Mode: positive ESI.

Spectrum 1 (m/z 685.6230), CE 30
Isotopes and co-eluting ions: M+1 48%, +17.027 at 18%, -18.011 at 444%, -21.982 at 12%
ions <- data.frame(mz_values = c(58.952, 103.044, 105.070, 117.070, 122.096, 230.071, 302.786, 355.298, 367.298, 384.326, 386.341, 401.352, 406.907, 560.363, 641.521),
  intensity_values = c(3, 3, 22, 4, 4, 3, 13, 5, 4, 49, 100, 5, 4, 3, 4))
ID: Tentative composition C44H81N2O3+. RT 16.5 min.

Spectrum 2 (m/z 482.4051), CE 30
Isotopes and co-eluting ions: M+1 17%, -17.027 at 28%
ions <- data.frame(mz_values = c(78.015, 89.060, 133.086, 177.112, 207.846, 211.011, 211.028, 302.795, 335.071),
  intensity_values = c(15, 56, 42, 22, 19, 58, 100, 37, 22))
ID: Tentative composition C25H56NO7+. This spectrum alone may not be enough to confirm it. RT 16.5 min.

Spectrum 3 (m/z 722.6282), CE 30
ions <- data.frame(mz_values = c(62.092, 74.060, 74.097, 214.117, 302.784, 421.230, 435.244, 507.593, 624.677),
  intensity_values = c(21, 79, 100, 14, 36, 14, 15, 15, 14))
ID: Formula: undetermined. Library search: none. The spectrum may be mixed. RT 16.5 min.

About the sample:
Acquired on: Thermo Q Exactive HF-X Orbitrap
Run details: method: data-dependent MS2, positive mode; run type: pooled QC; material: Hep3B Cells; chromatography: Reversed phase; Thermo Accucore C30 (150 x 2.1mm,2.6um)
Project: Hep3B PNPLA3 wild type and PNPLA3(I148M) lipidomics
